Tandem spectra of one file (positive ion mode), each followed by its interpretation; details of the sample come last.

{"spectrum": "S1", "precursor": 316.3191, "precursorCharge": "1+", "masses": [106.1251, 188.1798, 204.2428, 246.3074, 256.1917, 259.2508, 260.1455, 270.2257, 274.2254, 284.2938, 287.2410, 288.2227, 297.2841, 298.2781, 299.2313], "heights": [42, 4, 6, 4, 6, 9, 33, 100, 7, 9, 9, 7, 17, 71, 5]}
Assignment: Ion formula probably C19H42NO2+. Observed at 1860 s.

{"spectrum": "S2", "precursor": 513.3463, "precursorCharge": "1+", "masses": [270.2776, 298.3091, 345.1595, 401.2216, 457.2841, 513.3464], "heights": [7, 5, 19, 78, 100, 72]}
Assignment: Ion formula probably C32H50O3P+. (p = 0.72). Observed at 1827 s.
Ranked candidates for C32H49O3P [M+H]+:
  CC(C)COp1oc2c(C(C)(C)C)cc(C(C)(C)C)cc2c2cc(C(C)(C)C)cc(C(C)(C)C)c2o1, p=0.12
  CCCCOp1oc2c(C(C)(C)C)cc(C(C)(C)C)cc2c2cc(C(C)(C)C)cc(C(C)(C)C)c2o1 (in silico), p=0.08
  CC(C)COp1oc2c(CC(C)C)cc(CC(C)C)cc2c2cc(CC(C)C)cc(CC(C)C)c2o1, p=0.04
  something else, p=0.76
Fragment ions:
  345.1595 = C20H26O3P+
  401.2216 = C24H34O3P+
  457.2841 = C28H42O3P+
  513.3464 = C32H50O3P+ (precursor)

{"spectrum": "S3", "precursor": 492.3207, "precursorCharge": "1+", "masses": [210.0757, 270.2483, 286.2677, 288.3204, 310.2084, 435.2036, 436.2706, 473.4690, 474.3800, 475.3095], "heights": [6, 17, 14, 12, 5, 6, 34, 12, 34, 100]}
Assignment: Ion formula probably C28H47NO4P+. This ion alone may not settle the call. Observed at 1846 s.

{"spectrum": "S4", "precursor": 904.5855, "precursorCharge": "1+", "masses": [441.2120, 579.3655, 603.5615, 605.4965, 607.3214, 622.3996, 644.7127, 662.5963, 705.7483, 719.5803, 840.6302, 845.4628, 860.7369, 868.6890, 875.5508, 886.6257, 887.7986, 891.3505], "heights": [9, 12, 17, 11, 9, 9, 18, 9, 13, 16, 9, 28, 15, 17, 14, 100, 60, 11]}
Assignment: Ion formula probably C47H87NO13P+. Some main peaks are unassigned, so the spectrum may be mixed. Observed at 1855 s.

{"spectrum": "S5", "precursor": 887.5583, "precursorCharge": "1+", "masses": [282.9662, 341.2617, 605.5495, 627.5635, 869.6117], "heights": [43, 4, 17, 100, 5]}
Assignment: Ion formula probably C47H84O13P+. This scan alone may not settle the call. Observed at 1829 s.

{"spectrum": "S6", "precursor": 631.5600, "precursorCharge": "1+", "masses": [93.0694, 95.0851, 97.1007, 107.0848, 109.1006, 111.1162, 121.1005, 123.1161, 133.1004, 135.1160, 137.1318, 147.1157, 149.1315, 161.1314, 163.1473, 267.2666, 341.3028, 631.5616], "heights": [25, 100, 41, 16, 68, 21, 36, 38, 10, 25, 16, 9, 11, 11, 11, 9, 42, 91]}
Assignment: C41H75O4+; most likely C41H76O5 as [M+H-H2O]+. No structure assigned. Class: Glycerolipids. (p = 0.90). Observed at 1834 s.
Fragment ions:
  93.0694 = C7H9+
  95.0851 = C7H11+
  97.1007 = C7H13+
  107.0848 = C8H11+
  109.1006 = C8H13+
  111.1162 = C8H15+
  121.1005 = C9H13+
  123.1161 = C9H15+
  133.1004 = C10H13+
  135.1160 = C10H15+
  137.1318 = C10H17+
  147.1157 = C11H15+
  149.1315 = C11H17+
  161.1314 = C12H17+
  163.1473 = C12H19+
  267.2666 = C18H35O+
  341.3028 = C21H41O3+
  631.5616 = C41H75O4+ (precursor)

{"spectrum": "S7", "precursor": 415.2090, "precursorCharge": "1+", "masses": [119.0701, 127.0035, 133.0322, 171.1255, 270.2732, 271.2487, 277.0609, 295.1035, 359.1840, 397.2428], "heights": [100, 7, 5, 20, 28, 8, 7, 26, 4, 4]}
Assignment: Ion formula probably C24H31O6+. This scan alone may not settle the call. (p = 0.69). Observed at 1859 s.
Ranked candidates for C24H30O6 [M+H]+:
  Dimethyldibenzylidene sorbitol, Cc1ccc(C2OC3COC(c4ccc(C)c(C)c4)OC3C(C(O)CO)O2)cc1C, p=0.11
  CCc1ccc(C2OC3COC(c4ccc(CC)cc4)OC3C(C(O)CO)O2)cc1, p=0.06
  something else, p=0.83
Fragment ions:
  119.0701 = C5H11O3+
  359.1840 = C21H27O5+

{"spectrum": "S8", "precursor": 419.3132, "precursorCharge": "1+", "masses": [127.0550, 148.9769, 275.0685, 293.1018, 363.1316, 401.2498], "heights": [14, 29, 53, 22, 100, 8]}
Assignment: The ion is C26H43O4+. This scan alone may not settle the call. Some main peaks are unassigned, so the spectrum may be mixed. Observed at 1820 s.

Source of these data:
Sample origin: Homo sapiens
Mass spectrometer: LTQ Orbitrap Velos
Preparation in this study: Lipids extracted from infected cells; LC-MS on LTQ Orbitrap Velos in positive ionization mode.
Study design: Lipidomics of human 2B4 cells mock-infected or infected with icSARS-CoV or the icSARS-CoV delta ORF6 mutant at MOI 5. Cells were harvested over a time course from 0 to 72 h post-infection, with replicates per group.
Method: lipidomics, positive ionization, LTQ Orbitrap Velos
Treatment: icSARS-CoV infection
Time: 12 h post-infection
Strain: 2B4
Dose: MOI 5
Material: cells
Project: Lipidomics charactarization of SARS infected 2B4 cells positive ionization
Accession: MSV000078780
